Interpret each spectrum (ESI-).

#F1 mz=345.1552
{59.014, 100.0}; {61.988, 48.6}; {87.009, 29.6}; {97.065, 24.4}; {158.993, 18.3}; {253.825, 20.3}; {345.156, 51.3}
Ion formula probably C16H25O8-. (p = 0.81) The spectrum may be mixed. Eluted at 2.8 min. Energy setting: 30.
Fragment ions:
  59.014: C2H3O2-
  87.009: C3H3O3-
  97.065: C6H9O-
  158.993: C5H3O6-
  345.156: C16H25O8- (precursor)

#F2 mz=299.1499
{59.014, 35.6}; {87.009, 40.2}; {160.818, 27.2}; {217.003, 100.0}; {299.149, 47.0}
Ion formula probably C15H23O6-. Another ion of the same compound would help confirm this. The spectrum may be mixed. Eluted at 2.8 min. Energy setting: 30.

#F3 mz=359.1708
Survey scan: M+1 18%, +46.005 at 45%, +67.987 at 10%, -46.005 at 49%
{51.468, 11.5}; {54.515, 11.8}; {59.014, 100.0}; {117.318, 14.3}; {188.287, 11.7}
The ion is C17H27O8-. This scan alone may not settle the call. (p = 0.96). Eluted at 2.8 min. Energy setting: 30.
Fragment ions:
  59.014: C2H3O2-

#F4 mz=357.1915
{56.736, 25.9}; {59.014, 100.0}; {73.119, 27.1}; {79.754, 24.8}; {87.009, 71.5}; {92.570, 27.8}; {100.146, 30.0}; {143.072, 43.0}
The ion is C18H29O7-. (p = 0.99) The spectrum may be mixed. Eluted at 2.8 min. Energy setting: 30.
Fragment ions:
  59.014: C2H3O2-
  87.009: C3H3O3-
  143.072: C7H11O3-

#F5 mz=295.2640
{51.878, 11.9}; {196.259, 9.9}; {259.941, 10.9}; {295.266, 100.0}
The ion is C19H35O2-. This scan alone may not settle the call. The spectrum may be mixed. Eluted at 2.8 min. Energy setting: 30.

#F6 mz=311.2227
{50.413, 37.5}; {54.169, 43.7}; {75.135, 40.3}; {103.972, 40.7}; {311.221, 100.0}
Ion formula probably C18H31O4-. This scan alone may not settle the call. The spectrum may be mixed. Eluted at 2.8 min. Energy setting: 30.

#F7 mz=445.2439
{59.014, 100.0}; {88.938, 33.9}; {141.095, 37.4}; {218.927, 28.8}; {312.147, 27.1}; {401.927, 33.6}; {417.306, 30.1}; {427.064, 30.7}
Ion formula probably C22H37O9-. This scan alone may not settle the call. Some main peaks are unassigned, so the spectrum may be mixed. The spectrum may be mixed. Eluted at 2.8 min. Energy setting: 30.

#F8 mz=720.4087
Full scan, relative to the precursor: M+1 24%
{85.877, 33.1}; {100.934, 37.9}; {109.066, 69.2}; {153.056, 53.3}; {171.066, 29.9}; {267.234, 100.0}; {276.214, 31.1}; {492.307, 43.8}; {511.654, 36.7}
The ion is C35H63NO12P-. Eluted at 2.8 min. Energy setting: 30.

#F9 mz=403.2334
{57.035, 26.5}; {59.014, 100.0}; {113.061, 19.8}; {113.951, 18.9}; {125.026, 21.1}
Ion formula probably C20H35O8-. (p = 0.90) The spectrum may be mixed. Eluted at 2.8 min. Energy setting: 30.
Fragment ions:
  57.035: C3H5O-
  59.014: C2H3O2-
  113.061: C6H9O2-

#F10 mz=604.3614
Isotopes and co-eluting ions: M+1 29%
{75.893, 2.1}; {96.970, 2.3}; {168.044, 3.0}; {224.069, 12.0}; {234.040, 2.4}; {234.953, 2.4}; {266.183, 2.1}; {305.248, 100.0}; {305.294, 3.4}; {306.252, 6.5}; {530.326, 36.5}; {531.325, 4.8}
Likely formula C28H52NO7P ([M+CH3COO]-, ion C30H55NO9P-). Likely class: Glycerophospholipids. (p = 0.86). Eluted at 2.8 min. Energy setting: 30.
Fragment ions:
  224.069: C7H15NO5P-
  305.248: C20H33O2-
  530.326: C27H49NO7P- loss of C3H6O2

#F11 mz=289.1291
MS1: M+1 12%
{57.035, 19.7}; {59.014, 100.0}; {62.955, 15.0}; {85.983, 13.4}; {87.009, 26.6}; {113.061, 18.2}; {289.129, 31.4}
Ion formula probably C13H21O7-. (p = 0.77). Eluted at 2.8 min. Energy setting: 30.
Fragment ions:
  57.035: C3H5O-
  59.014: C2H3O2-
  87.009: C3H3O3-
  113.061: C6H9O2-
  289.129: C13H21O7- (precursor)

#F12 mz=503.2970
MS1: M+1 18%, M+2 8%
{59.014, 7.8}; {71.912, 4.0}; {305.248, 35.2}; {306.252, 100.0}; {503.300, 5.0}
Ion formula probably C25H45NO7P-. What was isolated is the M+1 isotope of that ion. Eluted at 2.8 min. Energy setting: 30.

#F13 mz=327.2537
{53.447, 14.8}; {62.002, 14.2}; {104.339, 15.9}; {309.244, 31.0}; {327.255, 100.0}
The ion is C19H35O4-. This scan alone may not settle the call. (p = 0.95) The spectrum may be mixed. Eluted at 2.8 min. Energy setting: 30.
Fragment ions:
  309.244: C19H33O3- loss of H2O
  327.255: C19H35O4- (precursor)

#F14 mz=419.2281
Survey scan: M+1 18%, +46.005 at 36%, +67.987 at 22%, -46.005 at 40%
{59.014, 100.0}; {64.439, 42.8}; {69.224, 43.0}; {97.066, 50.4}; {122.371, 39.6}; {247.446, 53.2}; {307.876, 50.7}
Ion formula probably C20H35O9-. Some main peaks are unassigned, so the spectrum may be mixed. Eluted at 2.8 min. Energy setting: 30.

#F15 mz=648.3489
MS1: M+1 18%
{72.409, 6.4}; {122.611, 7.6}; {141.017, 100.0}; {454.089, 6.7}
Ion formula probably C29H56NNaO11P-. Another ion of the same compound would help confirm this. (p = 0.62). Eluted at 2.8 min. Energy setting: 30.
Fragment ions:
  141.017: C4H6NaO4-

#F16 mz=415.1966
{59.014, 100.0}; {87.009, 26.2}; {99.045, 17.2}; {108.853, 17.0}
Ion formula probably C20H31O9-. (p = 0.84) The spectrum may be mixed. Eluted at 2.8 min. Energy setting: 30.
Fragment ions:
  59.014: C2H3O2-
  87.009: C3H3O3-
  99.045: C5H7O2-

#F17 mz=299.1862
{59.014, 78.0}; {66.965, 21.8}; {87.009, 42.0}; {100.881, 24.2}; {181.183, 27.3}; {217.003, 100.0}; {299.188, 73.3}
Ion formula probably C16H27O5-. This scan alone may not settle the call. The spectrum may be mixed. Eluted at 2.8 min. Energy setting: 30.

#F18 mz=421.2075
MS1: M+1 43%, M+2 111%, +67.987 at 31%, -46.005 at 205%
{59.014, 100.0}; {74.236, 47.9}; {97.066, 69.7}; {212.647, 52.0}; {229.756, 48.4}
Ion formula probably C19H33O10-. (p = 0.84). Eluted at 2.8 min. Energy setting: 30.
Fragment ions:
  59.014: C2H3O2-
  97.066: C6H9O-

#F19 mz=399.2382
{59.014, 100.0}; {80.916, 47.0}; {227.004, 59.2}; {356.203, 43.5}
Ion formula probably C21H35O7-. Some main peaks are unassigned, so the spectrum may be mixed. The spectrum may be mixed. Eluted at 2.8 min. Energy setting: 30.

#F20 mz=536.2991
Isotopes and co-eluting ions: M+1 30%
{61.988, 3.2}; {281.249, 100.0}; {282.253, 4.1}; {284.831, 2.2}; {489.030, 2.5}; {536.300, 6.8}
Ion formula probably C25H47NO9P-. (p = 0.54). Eluted at 2.8 min. Energy setting: 30.
Fragment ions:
  281.249: C18H33O2-
  536.300: C25H47NO9P- (precursor)
Structure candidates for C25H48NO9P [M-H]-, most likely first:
  12% CCCCCCCCC=CCCCCCCCC(=O)OCC(O)COP(=O)(O)OCC(N)C(=O)OC
  5% CCCCCCCCC=CCCCCCCCC(=O)OC(COC)COP(=O)(O)OCC(N)C(=O)O
  83% none of these

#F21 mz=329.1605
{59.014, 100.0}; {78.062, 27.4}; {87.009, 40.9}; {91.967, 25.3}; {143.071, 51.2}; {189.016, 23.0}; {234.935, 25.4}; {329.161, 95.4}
Ion formula probably C16H25O7-. This scan alone may not settle the call. (p = 0.88) The spectrum may be mixed. Eluted at 2.8 min. Energy setting: 30.
Fragment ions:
  59.014: C2H3O2-
  87.009: C3H3O3-
  143.071: C7H11O3-
  329.161: C16H25O7- (precursor)

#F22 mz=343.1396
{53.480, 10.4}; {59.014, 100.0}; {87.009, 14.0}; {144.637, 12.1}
The ion is C16H23O8-. (p = 0.98) The spectrum may be mixed. Eluted at 2.8 min. Energy setting: 30.
Fragment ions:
  59.014: C2H3O2-
  87.009: C3H3O3-

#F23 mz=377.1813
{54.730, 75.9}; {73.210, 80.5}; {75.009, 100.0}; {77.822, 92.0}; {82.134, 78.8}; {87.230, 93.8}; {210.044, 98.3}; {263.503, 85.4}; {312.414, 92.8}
Ion formula probably C17H29O9-. This scan alone may not settle the call. Some main peaks are unassigned, so the spectrum may be mixed. The spectrum may be mixed. Eluted at 2.8 min. Energy setting: 30.

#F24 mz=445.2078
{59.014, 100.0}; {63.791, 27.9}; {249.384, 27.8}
The ion is C21H33O10-. Another ion of the same compound would help confirm this. (p = 0.95) The spectrum may be mixed. Eluted at 2.8 min. Energy setting: 30.
Fragment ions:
  59.014: C2H3O2-

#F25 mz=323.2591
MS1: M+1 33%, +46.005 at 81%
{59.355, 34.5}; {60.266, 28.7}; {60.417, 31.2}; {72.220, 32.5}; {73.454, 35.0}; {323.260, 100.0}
Ion formula probably C20H35O3-. This scan alone may not settle the call. Some main peaks are unassigned, so the spectrum may be mixed. Eluted at 2.8 min. Energy setting: 30.

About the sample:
MS platform: Thermo Orbitrap ID-X Tribrid
Study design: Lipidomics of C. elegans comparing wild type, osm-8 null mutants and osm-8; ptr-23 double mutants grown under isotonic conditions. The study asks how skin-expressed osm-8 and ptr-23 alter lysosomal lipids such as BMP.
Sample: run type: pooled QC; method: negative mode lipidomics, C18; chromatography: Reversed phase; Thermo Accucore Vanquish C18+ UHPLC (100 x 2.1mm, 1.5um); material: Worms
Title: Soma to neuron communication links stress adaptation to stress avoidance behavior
